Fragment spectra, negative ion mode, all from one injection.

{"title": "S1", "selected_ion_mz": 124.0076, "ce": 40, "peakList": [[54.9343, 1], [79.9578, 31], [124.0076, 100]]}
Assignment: Ion C2H6NO3S-, likely [M-H]- of C2H7NO3S; structure open. This scan alone may not settle the call. It comes off at 9.1 min.
Candidates for C2H7NO3S [M-H]-, with the chance of each: Taurine, NCCS(=O)(=O)O 43%; dimethylsulfamic acid, CN(C)S(=O)(=O)O 3%; something else 54%

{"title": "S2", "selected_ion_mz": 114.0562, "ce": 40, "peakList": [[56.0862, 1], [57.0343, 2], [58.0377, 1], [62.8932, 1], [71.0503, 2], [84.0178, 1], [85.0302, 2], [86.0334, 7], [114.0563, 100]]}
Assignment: Precursor loses HNCO to 71.0503. Fragments: 85.0302 C4H5O2-, 71.0503 C4H7O-, 57.0343 C3H5O-. The ion is C5H8NO2-. It comes off at 9.1 min.

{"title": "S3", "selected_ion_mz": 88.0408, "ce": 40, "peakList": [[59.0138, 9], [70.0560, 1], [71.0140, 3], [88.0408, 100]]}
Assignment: Precursor loses NH3 to 71.0140. Fragments: 71.0140 C3H3O2-, 59.0138 C2H3O2-. Likely beta-Alanine, NCCC(=O)O or a close isomer (C3H7NO2, [M-H]-). It comes off at 9.2 min.
Candidates for C3H7NO2 [M-H]-, with the chance of each: beta-Alanine, NCCC(=O)O 40%; 3-aminoprop-1-ene-1,2-diol, NCC(O)=CO 4%; something else 56%

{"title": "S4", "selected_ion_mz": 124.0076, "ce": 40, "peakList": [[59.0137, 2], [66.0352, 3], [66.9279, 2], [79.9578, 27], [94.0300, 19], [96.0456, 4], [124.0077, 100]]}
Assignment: Likely Taurine, NCCS(=O)(=O)O or a close isomer (C2H7NO3S, [M-H]-). Likely class: Organic sulfonic acids and derivatives. The spectrum may be mixed. It comes off at 9.3 min.
Candidates for C2H7NO3S [M-H]-, with the chance of each: Taurine, NCCS(=O)(=O)O 49%; dimethylsulfamic acid, CN(C)S(=O)(=O)O 5%; something else 46%

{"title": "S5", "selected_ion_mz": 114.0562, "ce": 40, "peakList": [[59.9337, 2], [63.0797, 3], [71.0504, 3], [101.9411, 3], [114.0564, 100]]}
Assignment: Precursor loses HNCO to 71.0504. Ion C5H8NO2-, likely [M-H]- of C5H9NO2; structure open. It comes off at 9.3 min.

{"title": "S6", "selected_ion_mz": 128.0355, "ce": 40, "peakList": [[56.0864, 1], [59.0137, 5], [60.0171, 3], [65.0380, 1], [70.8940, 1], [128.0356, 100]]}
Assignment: The ion is C5H6NO3-. It comes off at 9.4 min.

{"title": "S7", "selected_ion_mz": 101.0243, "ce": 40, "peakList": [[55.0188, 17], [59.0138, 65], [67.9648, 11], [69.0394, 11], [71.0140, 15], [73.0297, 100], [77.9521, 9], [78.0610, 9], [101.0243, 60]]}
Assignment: Precursor loses CO to 73.0297, CH2O to 71.0140, C2H2O to 59.0138, CH2O2 to 55.0188. The ion is C4H5O3-. This scan alone may not settle the call. It comes off at 9.5 min.

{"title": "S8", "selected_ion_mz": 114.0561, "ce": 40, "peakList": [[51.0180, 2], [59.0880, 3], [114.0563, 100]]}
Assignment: The ion is C5H8NO2-. This scan alone may not settle the call. It comes off at 9.5 min.

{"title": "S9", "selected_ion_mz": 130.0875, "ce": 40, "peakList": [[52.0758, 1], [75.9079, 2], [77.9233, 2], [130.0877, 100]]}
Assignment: The ion is C6H12NO2-. It comes off at 9.6 min.

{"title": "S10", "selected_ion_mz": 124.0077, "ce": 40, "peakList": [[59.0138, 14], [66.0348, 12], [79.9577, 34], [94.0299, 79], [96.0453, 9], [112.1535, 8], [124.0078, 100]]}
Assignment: The ion is C2H6NO3S-. The spectrum may be mixed. It comes off at 9.6 min.

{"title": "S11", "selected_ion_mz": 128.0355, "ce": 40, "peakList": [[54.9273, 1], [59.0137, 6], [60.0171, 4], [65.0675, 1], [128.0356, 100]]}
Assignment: The ion is C5H6NO3-. The spectrum may be mixed. It comes off at 9.8 min.

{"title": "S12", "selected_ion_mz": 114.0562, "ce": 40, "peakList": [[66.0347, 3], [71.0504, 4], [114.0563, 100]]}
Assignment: Precursor loses HNCO to 71.0504. Ion C5H8NO2-, likely [M-H]- of C5H9NO2; structure open. This scan alone may not settle the call. It comes off at 9.9 min.

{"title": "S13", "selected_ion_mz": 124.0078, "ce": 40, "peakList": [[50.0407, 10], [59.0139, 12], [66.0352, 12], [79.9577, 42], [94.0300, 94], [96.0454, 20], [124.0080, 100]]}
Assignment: The ion is C2H6NO3S-. It comes off at 10.0 min.

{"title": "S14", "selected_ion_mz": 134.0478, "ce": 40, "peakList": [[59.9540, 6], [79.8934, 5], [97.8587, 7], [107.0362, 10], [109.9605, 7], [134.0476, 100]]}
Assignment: Precursor loses HCN to 107.0362. The ion is C5H4N5-. It comes off at 10.0 min.

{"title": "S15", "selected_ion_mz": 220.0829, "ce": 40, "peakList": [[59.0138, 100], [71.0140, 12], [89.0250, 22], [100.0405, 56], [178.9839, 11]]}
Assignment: Peaks explained: 100.0405 C4H6NO2-, 89.0250 C3H5O3-, 71.0140 C3H3O2-, 59.0138 C2H3O2-. Likely N-acetylglucosamine, CC(=O)NC1C(O)OC(CO)C(O)C1O or a close isomer (C8H15NO6, [M-H]-). Likely class: Organooxygen compounds. It comes off at 10.1 min.
Candidates for C8H15NO6 [M-H]-, with the chance of each: N-Acetyl-D-Mannosamine, CC(=O)NC(C=O)C(O)C(O)C(O)CO 30%; N-acetylglucosamine, CC(=O)NC1C(O)OC(CO)C(O)C1O 12%; something else 58%

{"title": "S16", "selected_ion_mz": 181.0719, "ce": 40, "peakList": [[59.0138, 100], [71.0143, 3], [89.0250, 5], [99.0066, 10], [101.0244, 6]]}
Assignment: Fragments: 101.0244 C4H5O3-, 89.0250 C3H5O3-, 59.0138 C2H3O2-. Likely Mannitol, OCC(O)C(O)C(O)C(O)CO or a close isomer (C6H14O6, [M-H]-). Likely class: Organooxygen compounds. It comes off at 10.2 min.
Candidates for C6H14O6 [M-H]-, with the chance of each: Mannitol, OCC(O)C(O)C(O)C(O)CO 76%; 2-(hydroxymethyl)pentane-1,2,3,4,5-pentol, OCC(O)C(O)C(O)(CO)CO 4%; hexane-1,2,3,4,5,5-hexol, CC(O)(O)C(O)C(O)C(O)CO 3%; something else 17%

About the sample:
Organism or sample type: Mus musculus
MS platform: Thermo Q Exactive Plus Orbitrap
Sample metadata: genotype: wild type; material: bone marrow-derived macrophages; treatment: untreated
Project: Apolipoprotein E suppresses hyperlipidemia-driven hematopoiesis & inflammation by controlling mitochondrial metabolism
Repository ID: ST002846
